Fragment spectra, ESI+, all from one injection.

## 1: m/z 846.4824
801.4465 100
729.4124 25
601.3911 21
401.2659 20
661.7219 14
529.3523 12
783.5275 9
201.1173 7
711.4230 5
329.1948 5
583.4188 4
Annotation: Tentative composition C42H72NO16+. A better scan would help confirm this. Retention time: 11.0 min.
Annotated peaks: 329.1948 C17H29O6+; 401.2659 C25H37O4+; 529.3523 C32H49O6+; 601.3911 C32H57O10+; 801.4465 C40H67NO15+•

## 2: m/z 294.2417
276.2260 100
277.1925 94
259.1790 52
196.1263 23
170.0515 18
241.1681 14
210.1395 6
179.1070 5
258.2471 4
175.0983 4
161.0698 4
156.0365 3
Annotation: Tentative composition C18H32NO2+. Much of the strong signal is not assigned to this ion. Retention time: 11.4 min.

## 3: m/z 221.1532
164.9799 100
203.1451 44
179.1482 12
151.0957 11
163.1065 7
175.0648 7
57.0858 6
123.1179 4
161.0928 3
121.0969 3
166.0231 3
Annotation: The ion is C14H21O2+. A better scan would help confirm this. Much of the strong signal is not assigned to this ion. Retention time: 11.7 min.

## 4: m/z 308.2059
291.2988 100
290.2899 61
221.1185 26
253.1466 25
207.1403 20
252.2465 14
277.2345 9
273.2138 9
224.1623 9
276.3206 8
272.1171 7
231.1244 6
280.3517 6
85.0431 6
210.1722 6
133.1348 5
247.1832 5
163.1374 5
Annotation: Tentative composition C14H30NO6+. Another ion of the same compound would help confirm this. Much of the strong signal is not assigned to this ion. Retention time: 11.4 min.

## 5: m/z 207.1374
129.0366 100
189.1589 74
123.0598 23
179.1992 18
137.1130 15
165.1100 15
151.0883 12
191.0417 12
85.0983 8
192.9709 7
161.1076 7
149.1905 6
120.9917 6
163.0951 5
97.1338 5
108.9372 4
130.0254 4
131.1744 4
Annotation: The ion is C13H19O2+. A better scan would help confirm this. Much of the strong signal is not assigned to this ion. Retention time: 11.3 min.

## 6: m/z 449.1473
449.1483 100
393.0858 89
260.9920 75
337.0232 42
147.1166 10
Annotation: Neutral losses: C4H8 to 393.0858. Small ions: 147.1166 C11H15+. Retention time: 11.4 min.

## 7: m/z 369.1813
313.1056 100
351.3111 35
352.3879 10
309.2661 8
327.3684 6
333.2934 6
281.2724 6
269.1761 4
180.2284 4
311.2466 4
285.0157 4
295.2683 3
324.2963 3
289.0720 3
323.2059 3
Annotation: Tentative composition C21H25N2O4+. A better scan would help confirm this. Much of the strong signal is not assigned to this ion. Retention time: 11.1 min.

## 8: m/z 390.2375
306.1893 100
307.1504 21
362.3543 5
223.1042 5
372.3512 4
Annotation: The ion is C21H32N3O4+. A better scan would help confirm this. Much of the strong signal is not assigned to this ion. Retention time: 11.6 min.

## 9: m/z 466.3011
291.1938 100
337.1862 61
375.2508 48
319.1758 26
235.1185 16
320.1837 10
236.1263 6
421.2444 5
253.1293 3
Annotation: No annotation. Retention time: 11.0 min.

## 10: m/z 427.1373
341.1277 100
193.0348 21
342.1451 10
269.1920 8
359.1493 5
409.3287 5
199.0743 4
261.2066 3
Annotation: Tentative composition C23H23O8+. A better scan would help confirm this. Much of the strong signal is not assigned to this ion. Retention time: 11.0 min.

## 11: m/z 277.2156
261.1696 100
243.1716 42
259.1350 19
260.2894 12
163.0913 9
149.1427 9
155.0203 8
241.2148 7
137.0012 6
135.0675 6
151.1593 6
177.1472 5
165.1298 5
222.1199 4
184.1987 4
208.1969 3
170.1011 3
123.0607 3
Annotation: Tentative composition C18H29O2+. A better scan would help confirm this. Much of the strong signal is not assigned to this ion. Retention time: 11.3 min.

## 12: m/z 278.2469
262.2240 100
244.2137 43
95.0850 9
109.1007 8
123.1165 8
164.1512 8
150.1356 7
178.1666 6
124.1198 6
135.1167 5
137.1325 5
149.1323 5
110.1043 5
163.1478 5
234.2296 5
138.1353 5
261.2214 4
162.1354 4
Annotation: The ion is C18H32NO+. A better scan would help confirm this. Much of the strong signal is not assigned to this ion. Retention time: 11.3 min.

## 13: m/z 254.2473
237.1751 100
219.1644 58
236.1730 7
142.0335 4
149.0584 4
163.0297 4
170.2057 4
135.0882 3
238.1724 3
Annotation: The ion is C16H32NO+. A better scan would help confirm this. Much of the strong signal is not assigned to this ion. Retention time: 11.7 min.

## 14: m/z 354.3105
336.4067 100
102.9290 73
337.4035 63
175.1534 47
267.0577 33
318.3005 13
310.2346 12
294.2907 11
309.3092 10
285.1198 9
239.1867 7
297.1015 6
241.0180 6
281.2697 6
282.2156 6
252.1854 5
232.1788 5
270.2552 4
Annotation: Reads as siloxane background ion. A better scan would help confirm this. Retention time: 10.9 min.

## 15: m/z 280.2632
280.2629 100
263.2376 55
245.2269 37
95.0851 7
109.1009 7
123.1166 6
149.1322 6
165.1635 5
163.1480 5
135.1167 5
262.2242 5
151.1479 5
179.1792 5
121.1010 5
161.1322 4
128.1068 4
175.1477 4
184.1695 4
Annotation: The ion is C18H34NO+. Class: Fatty Acyls. Retention time: 11.2 min.
Annotated peaks: 95.0851 C7H11+; 109.1009 C8H13+; 121.1010 C9H13+; 123.1166 C9H15+; 128.1068 C7H14NO+; 135.1167 C10H15+; 149.1322 C11H17+; 151.1479 C11H19+; 163.1480 C12H19+; 165.1635 C12H21+; 179.1792 C13H23+; 184.1695 C11H22NO+ (loss of C7H12); 245.2269 C18H29+ (loss of H2O + NH3); 280.2629 C18H34NO+ precursor

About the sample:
Organism: Homo sapiens
MS platform: LTQ Orbitrap Velos
Preparation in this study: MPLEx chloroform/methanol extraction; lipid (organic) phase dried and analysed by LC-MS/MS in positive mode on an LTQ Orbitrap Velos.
This injection: method: lipidomics, positive mode; material: Calu-3 2B4 cells; time: 24 hours; treatment: MERS-CoV expressing RFP infection
Dataset: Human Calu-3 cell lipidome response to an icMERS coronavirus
